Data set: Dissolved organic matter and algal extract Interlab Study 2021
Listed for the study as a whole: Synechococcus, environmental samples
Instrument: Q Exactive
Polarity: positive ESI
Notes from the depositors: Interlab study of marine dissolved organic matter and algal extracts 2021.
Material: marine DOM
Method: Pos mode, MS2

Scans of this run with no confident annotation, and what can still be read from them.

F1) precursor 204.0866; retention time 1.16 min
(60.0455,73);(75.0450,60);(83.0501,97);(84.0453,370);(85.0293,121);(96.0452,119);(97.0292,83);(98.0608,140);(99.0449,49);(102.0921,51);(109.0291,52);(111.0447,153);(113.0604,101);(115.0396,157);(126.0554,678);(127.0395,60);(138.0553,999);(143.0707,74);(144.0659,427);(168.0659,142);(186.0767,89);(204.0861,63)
[M+H-H2O]+ of C8H15NO6; probably N-acetylglucosamine, CC(=O)NC1C(O)OC(CO)C(O)C1O or a near isomer. Class: Organooxygen compounds.
Chance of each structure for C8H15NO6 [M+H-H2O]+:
- N-acetylglucosamine, CC(=O)NC1C(O)OC(CO)C(O)C1O 0.44
- N-Acetyl-D-Mannosamine, CC(=O)NC(C=O)C(O)C(O)C(O)CO 0.05
- other 0.51
Fragment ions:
- 60.0455 C2H6NO+
- 75.0450 C3H7O2+
- 83.0501 C5H7O+
- 84.0453 C4H6NO+
- 85.0293 C4H5O2+
- 96.0452 C5H6NO+
- 97.0292 C5H5O2+
- 98.0608 C5H8NO+
- 99.0449 C5H7O2+
- 102.0921 C5H12NO+
- 109.0291 C6H5O2+
- 111.0447 C6H7O2+
- 113.0604 C6H9O2+
- 115.0396 C5H7O3+
- 126.0554 C6H8NO2+
- 127.0395 C6H7O3+
- 138.0553 C7H8NO2+
- 143.0707 C7H11O3+
- 144.0659 C6H10NO3+
- 168.0659 C8H10NO3+
- 186.0767 C8H12NO4+
- 204.0861 C8H14NO5+ (precursor)

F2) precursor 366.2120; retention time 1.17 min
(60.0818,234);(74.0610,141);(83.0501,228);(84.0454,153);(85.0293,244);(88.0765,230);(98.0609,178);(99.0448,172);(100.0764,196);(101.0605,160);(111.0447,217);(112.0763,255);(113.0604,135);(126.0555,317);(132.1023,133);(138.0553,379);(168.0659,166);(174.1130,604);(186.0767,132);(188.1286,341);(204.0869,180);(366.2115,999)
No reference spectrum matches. No confident formula. Fragments with one fitting formula: 138.0553 C7H8NO2+, 132.1023 C6H14NO2+, 126.0555 C6H8NO2+, 113.0604 C6H9O2+, 112.0763 C6H10NO+, 111.0447 C6H7O2+, 101.0605 C5H9O2+, 100.0764 C5H10NO+, 99.0448 C5H7O2+, 98.0609 C5H8NO+, 88.0765 C4H10NO+, 85.0293 C4H5O2+, 84.0454 C4H6NO+, 83.0501 C5H7O+, 74.0610 C3H8NO+.

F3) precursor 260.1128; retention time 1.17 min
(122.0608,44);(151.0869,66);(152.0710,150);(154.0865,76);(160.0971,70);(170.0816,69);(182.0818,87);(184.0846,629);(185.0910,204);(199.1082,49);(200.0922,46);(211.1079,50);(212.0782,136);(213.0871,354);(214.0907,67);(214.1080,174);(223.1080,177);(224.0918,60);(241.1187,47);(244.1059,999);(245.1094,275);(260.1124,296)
Ion formula C11H18NO6+; adduct and structure open. This scan alone may not settle the call.

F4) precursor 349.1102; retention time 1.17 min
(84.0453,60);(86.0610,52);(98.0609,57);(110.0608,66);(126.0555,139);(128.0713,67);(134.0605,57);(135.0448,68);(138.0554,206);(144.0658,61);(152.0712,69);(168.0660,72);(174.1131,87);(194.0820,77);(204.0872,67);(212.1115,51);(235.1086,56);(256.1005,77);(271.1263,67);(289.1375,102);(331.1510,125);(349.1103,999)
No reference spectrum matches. No confident formula. Fragments with one fitting formula: 144.0658 C6H10NO3+, 138.0554 C7H8NO2+, 128.0713 C6H10NO2+, 126.0555 C6H8NO2+, 110.0608 C6H8NO+, 98.0609 C5H8NO+, 86.0610 C4H8NO+, 84.0453 C4H6NO+.

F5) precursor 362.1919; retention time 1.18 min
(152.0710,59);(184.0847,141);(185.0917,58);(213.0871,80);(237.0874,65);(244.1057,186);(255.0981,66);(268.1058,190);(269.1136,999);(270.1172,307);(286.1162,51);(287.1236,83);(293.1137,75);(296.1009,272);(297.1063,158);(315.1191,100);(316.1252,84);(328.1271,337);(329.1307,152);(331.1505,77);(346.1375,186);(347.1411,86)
Probably not a sample metabolite as such: calcium adduct ion, CaC15H34N2O3S+.

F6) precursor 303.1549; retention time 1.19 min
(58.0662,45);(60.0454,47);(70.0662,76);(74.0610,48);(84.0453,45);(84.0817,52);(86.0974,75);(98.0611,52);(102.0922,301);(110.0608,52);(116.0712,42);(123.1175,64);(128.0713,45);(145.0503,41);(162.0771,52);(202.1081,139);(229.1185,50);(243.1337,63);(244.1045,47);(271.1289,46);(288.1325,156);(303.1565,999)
Tentative composition C13H23N2O6+.
Fragment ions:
- 58.0662 C3H8N+
- 60.0454 C2H6NO+
- 70.0662 C4H8N+
- 74.0610 C3H8NO+
- 84.0453 C4H6NO+
- 84.0817 C5H10N+
- 86.0974 C5H12N+
- 98.0611 C5H8NO+
- 102.0922 C5H12NO+
- 110.0608 C6H8NO+
- 116.0712 C5H10NO2+
- 123.1175 C9H15+
- 128.0713 C6H10NO2+
- 145.0503 C6H9O4+
- 162.0771 C6H12NO4+
- 202.1081 C9H16NO4+
- 229.1185 C10H17N2O4+
- 288.1325 C12H20N2O6+•
- 303.1565 C13H23N2O6+ (precursor)

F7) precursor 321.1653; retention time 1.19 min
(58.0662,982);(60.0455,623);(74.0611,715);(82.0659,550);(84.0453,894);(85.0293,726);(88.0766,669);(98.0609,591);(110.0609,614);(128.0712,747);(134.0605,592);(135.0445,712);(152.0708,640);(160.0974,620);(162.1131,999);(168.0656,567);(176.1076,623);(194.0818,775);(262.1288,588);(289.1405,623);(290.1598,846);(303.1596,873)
C13H25N2O7+; most likely C13H24N2O7 as [M+H]+. No structure assigned.
Fragment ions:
- 58.0662 C3H8N+
- 60.0455 C2H6NO+
- 74.0611 C3H8NO+
- 82.0659 C5H8N+
- 84.0453 C4H6NO+
- 85.0293 C4H5O2+
- 88.0766 C4H10NO+
- 98.0609 C5H8NO+
- 110.0609 C6H8NO+
- 128.0712 C6H10NO2+
- 134.0605 C8H8NO+
- 135.0445 C8H7O2+
- 152.0708 C8H10NO2+
- 160.0974 C7H14NO3+
- 162.1131 C7H16NO3+
- 168.0656 C8H10NO3+
- 176.1076 C11H14NO+
- 194.0818 C10H12NO3+
- 262.1288 C11H20NO6+
- 289.1405 C12H21N2O6+

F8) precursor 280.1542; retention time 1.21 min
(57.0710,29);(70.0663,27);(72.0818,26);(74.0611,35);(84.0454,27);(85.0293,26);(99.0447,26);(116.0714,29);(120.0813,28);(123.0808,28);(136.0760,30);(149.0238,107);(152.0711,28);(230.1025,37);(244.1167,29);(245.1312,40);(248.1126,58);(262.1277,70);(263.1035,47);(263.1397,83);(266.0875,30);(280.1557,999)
Tentative composition C15H22NO4+. The call may need more than this one scan.
Fragment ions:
- 57.0710 C4H9+
- 70.0663 C4H8N+
- 72.0818 C4H10N+
- 74.0611 C3H8NO+
- 84.0454 C4H6NO+
- 85.0293 C4H5O2+
- 99.0447 C5H7O2+
- 116.0714 C5H10NO2+
- 120.0813 C8H10N+
- 136.0760 C8H10NO+
- 149.0238 C8H5O3+
- 152.0711 C8H10NO2+
- 280.1557 C15H22NO4+ (precursor)

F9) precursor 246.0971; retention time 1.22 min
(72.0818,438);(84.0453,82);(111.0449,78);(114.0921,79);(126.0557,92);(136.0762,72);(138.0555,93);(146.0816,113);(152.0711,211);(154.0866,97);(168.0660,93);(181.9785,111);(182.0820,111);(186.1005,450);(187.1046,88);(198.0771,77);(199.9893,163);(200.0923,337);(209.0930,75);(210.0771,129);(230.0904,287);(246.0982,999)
Ion formula C10H16NO6+; adduct and structure open.
Fragment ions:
- 72.0818 C4H10N+
- 84.0453 C4H6NO+
- 111.0449 C6H7O2+
- 114.0921 C6H12NO+
- 126.0557 C6H8NO2+
- 136.0762 C8H10NO+
- 138.0555 C7H8NO2+
- 146.0816 C6H12NO3+
- 152.0711 C8H10NO2+
- 154.0866 C8H12NO2+
- 168.0660 C8H10NO3+
- 182.0820 C9H12NO3+
- 198.0771 C9H12NO4+
- 200.0923 C9H14NO4+
- 210.0771 C10H12NO4+
- 246.0982 C10H16NO6+ (precursor)

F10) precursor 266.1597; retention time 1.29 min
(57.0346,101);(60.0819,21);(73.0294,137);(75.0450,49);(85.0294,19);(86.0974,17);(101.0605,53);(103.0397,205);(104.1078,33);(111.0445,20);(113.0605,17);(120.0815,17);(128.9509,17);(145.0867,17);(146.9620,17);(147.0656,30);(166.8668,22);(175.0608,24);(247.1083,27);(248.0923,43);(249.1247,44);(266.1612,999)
Tentative composition C11H24NO6+. The call may need more than this one scan.
Chance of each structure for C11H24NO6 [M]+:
- C[N+](C)(C)CCOC1OC(CO)C(O)C(O)C1O 0.30
- C[N+](C)(C)CCOCC1OC(O)C(O)C(O)C1O 0.03
- other 0.67
Fragment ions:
- 57.0346 C3H5O+
- 60.0819 C3H10N+
- 73.0294 C3H5O2+
- 75.0450 C3H7O2+
- 85.0294 C4H5O2+
- 86.0974 C5H12N+
- 101.0605 C5H9O2+
- 103.0397 C4H7O3+
- 104.1078 C5H14NO+
- 111.0445 C6H7O2+
- 113.0605 C6H9O2+
- 120.0815 C8H10N+
- 147.0656 C6H11O4+
- 266.1612 C11H24NO6+ (precursor)

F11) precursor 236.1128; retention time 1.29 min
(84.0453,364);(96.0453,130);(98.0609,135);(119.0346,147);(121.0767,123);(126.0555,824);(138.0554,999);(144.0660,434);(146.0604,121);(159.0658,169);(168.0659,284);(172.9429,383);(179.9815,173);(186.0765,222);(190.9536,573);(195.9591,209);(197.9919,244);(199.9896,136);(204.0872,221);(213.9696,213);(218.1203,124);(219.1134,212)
[M+H]+ of C9H17NO6; probably Methyl 2-acetamido-2-deoxy-glucopyranoside, COC1OC(CO)C(O)C(O)C1NC(C)=O or a near isomer. Class: Organooxygen compounds.
Fragment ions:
- 84.0453 C4H6NO+
- 96.0453 C5H6NO+
- 98.0609 C5H8NO+
- 119.0346 C4H7O4+
- 126.0555 C6H8NO2+
- 138.0554 C7H8NO2+
- 144.0660 C6H10NO3+
- 146.0604 C9H8NO+
- 159.0658 C7H11O4+
- 168.0659 C8H10NO3+
- 186.0765 C8H12NO4+
- 204.0872 C8H14NO5+

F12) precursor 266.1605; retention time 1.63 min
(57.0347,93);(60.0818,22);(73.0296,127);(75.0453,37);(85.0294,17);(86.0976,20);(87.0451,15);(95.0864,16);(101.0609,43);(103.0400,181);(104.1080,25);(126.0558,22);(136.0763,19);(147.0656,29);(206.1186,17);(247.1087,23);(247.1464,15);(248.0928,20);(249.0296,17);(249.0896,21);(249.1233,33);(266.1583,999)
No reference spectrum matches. No confident formula. Neutral losses: C6H10O5 to 104.1080, C6H12O6 to 86.0976. Fragments with one fitting formula: 104.1080 C5H14NO+, 103.0400 C4H7O3+, 101.0609 C5H9O2+, 87.0451 C4H7O2+.

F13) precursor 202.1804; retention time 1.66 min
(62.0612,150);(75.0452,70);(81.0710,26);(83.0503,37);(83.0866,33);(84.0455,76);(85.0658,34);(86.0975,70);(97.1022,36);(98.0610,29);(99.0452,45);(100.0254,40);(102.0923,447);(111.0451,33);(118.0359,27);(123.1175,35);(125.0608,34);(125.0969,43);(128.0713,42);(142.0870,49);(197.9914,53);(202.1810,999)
C11H24NO2+; most likely C11H23NO2 as [M+H]+. No structure assigned.
Chance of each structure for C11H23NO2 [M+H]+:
- 4-Hydroxy-1-(2-hydroxyethyl)-2,2,6,6-tetramethylpiperidine, CC1(C)CC(O)CC(C)(C)N1CCO 0.21
- other 0.79
Fragment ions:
- 62.0612 C2H8NO+
- 75.0452 C3H7O2+
- 81.0710 C6H9+
- 83.0503 C5H7O+
- 83.0866 C6H11+
- 84.0455 C4H6NO+
- 85.0658 C5H9O+
- 86.0975 C5H12N+
- 97.1022 C7H13+
- 98.0610 C5H8NO+
- 99.0452 C5H7O2+
- 102.0923 C5H12NO+
- 123.1175 C9H15+
- 125.0969 C8H13O+
- 202.1810 C11H24NO2+ (precursor)

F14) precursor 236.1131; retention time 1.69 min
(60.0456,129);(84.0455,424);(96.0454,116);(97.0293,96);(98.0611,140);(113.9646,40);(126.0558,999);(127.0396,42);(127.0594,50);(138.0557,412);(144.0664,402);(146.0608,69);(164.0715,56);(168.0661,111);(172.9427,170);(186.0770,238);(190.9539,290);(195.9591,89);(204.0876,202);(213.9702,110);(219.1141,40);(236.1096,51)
[M+H]+ of C9H17NO6; probably Methyl 2-acetamido-2-deoxy-glucopyranoside, COC1OC(CO)C(O)C(O)C1NC(C)=O or a near isomer. Class: Organooxygen compounds.
Chance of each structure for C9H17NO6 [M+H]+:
- Methyl 2-acetamido-2-deoxy-glucopyranoside, COC1OC(CO)C(O)C(O)C1NC(C)=O 0.29
- COC1OC(CO)C(O)C(NC(C)=O)C1O 0.04
- COC1OC(C(O)CO)C(O)C1NC(C)=O 0.03
- other 0.64
Fragment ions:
- 60.0456 C2H6NO+
- 84.0455 C4H6NO+
- 96.0454 C5H6NO+
- 97.0293 C5H5O2+
- 98.0611 C5H8NO+
- 126.0558 C6H8NO2+
- 127.0396 C6H7O3+
- 138.0557 C7H8NO2+
- 144.0664 C6H10NO3+
- 146.0608 C9H8NO+
- 164.0715 C9H10NO2+
- 168.0661 C8H10NO3+
- 186.0770 C8H12NO4+
- 204.0876 C8H14NO5+

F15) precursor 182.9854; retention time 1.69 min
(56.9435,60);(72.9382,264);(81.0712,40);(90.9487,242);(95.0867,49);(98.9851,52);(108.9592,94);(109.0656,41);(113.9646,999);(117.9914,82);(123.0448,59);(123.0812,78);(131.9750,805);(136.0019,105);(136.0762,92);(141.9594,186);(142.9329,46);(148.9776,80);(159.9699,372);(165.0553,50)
Likely inorganic or metal-containing ion.

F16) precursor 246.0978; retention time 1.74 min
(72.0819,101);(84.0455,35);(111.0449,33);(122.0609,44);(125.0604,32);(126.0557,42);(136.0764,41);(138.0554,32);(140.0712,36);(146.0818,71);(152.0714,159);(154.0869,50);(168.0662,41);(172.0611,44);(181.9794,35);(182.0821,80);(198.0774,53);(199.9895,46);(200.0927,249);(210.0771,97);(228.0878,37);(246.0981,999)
C10H16NO6+; most likely C10H15NO6 as [M+H]+. No structure assigned.
Chance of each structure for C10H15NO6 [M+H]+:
- Mycosporine glycine, COC1=C(NCC(=O)O)CC(O)(CO)CC1=O 0.27
- O=C(O)CCC(C(=O)O)N1CCCC1C(=O)O 0.03
- other 0.70
Fragment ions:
- 72.0819 C4H10N+
- 84.0455 C4H6NO+
- 111.0449 C6H7O2+
- 122.0609 C7H8NO+
- 125.0604 C7H9O2+
- 126.0557 C6H8NO2+
- 136.0764 C8H10NO+
- 138.0554 C7H8NO2+
- 140.0712 C7H10NO2+
- 146.0818 C6H12NO3+
- 152.0714 C8H10NO2+
- 154.0869 C8H12NO2+
- 168.0662 C8H10NO3+
- 172.0611 C7H10NO4+
- 182.0821 C9H12NO3+
- 198.0774 C9H12NO4+
- 200.0927 C9H14NO4+
- 210.0771 C10H12NO4+
- 228.0878 C10H14NO5+
- 246.0981 C10H16NO6+ (precursor)

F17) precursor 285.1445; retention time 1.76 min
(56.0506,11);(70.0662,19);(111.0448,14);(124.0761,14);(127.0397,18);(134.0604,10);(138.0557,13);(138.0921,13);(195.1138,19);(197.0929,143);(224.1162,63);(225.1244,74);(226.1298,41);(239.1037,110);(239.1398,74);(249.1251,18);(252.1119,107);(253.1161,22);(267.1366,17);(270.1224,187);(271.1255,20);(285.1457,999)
[M+H]+ of C13H20N2O5; probably Palythene, CC=CNC1=C(OC)C(=NCC(=O)O)CC(O)(CO)C1 or a near isomer. Class: Carboxylic acids and derivatives.
Chance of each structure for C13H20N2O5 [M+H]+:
- Palythene, CC=CNC1=C(OC)C(=NCC(=O)O)CC(O)(CO)C1 0.37
- other 0.63
Fragment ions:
- 56.0506 C3H6N+
- 70.0662 C4H8N+
- 111.0448 C6H7O2+
- 124.0761 C7H10NO+
- 127.0397 C6H7O3+
- 134.0604 C8H8NO+
- 138.0557 C7H8NO2+
- 138.0921 C8H12NO+
- 195.1138 C10H15N2O2+
- 197.0929 C9H13N2O3+
- 224.1162 C11H16N2O3+•
- 225.1244 C11H17N2O3+
- 239.1037 C11H15N2O4+
- 239.1398 C12H19N2O3+
- 249.1251 C13H17N2O3+
- 252.1119 C12H16N2O4+•
- 270.1224 C12H18N2O5+•
- 285.1457 C13H21N2O5+ (precursor)

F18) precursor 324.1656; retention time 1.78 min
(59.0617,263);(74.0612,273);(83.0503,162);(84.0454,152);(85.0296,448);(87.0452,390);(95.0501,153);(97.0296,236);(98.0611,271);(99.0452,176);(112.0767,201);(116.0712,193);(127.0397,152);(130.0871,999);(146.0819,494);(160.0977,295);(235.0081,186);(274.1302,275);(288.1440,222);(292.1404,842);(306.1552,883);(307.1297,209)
C13H26NO8+; most likely C13H25NO8 as [M+H]+. No structure assigned. This scan alone may not settle the call.
Fragment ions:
- 74.0612 C3H8NO+
- 83.0503 C5H7O+
- 84.0454 C4H6NO+
- 85.0296 C4H5O2+
- 87.0452 C4H7O2+
- 95.0501 C6H7O+
- 97.0296 C5H5O2+
- 98.0611 C5H8NO+
- 99.0452 C5H7O2+
- 112.0767 C6H10NO+
- 116.0712 C5H10NO2+
- 127.0397 C6H7O3+
- 130.0871 C6H12NO2+
- 146.0819 C6H12NO3+
- 160.0977 C7H14NO3+
- 274.1302 C12H20NO6+
- 292.1404 C12H22NO7+
- 306.1552 C13H24NO7+

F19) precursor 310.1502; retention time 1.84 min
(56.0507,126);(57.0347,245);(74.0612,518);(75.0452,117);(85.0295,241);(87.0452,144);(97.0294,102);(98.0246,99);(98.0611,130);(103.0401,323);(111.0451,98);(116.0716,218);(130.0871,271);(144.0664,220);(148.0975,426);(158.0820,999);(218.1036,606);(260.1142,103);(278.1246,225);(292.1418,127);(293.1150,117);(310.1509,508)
C12H24NO8+; most likely C12H23NO8 as [M+H]+. No structure assigned.
Fragment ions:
- 56.0507 C3H6N+
- 57.0347 C3H5O+
- 74.0612 C3H8NO+
- 75.0452 C3H7O2+
- 85.0295 C4H5O2+
- 87.0452 C4H7O2+
- 97.0294 C5H5O2+
- 98.0246 C4H4NO2+
- 98.0611 C5H8NO+
- 103.0401 C4H7O3+
- 111.0451 C6H7O2+
- 116.0716 C5H10NO2+
- 130.0871 C6H12NO2+
- 144.0664 C6H10NO3+
- 148.0975 C6H14NO3+
- 158.0820 C7H12NO3+
- 218.1036 C9H16NO5+
- 260.1142 C11H18NO6+
- 278.1246 C11H20NO7+
- 310.1509 C12H24NO8+ (precursor)

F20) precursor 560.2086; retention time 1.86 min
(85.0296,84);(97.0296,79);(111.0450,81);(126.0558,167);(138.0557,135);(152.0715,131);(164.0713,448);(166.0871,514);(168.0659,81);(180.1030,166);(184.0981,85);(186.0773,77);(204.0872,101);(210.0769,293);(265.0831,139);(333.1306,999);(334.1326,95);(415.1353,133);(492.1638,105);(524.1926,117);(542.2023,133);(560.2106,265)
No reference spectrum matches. No confident formula. Neutral losses: H2O to 542.2023. Fragments with one fitting formula: 152.0715 C8H10NO2+, 138.0557 C7H8NO2+, 126.0558 C6H8NO2+, 111.0450 C6H7O2+.

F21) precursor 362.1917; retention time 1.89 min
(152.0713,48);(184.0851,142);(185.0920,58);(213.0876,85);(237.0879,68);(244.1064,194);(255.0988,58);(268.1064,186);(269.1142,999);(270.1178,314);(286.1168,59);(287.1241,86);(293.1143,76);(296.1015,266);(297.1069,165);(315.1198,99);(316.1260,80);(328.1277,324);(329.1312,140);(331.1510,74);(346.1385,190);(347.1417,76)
Probably not a sample metabolite as such: calcium adduct ion, CaC15H34N2O3S+.

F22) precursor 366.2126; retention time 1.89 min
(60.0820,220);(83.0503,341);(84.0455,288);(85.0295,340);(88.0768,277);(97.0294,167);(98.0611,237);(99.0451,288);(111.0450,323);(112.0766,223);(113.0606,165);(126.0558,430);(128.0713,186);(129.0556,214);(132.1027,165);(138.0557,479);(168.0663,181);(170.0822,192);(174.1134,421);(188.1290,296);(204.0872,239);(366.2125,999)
C16H32NO8+; most likely C16H31NO8 as [M+H]+. No structure assigned.
Fragment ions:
- 60.0820 C3H10N+
- 83.0503 C5H7O+
- 84.0455 C4H6NO+
- 85.0295 C4H5O2+
- 88.0768 C4H10NO+
- 97.0294 C5H5O2+
- 98.0611 C5H8NO+
- 99.0451 C5H7O2+
- 111.0450 C6H7O2+
- 112.0766 C6H10NO+
- 113.0606 C6H9O2+
- 126.0558 C6H8NO2+
- 128.0713 C6H10NO2+
- 129.0556 C6H9O3+
- 132.1027 C6H14NO2+
- 138.0557 C7H8NO2+
- 168.0663 C8H10NO3+
- 170.0822 C8H12NO3+
- 174.1134 C8H16NO3+
- 188.1290 C9H18NO3+
- 204.0872 C8H14NO5+
- 366.2125 C16H32NO8+ (precursor)
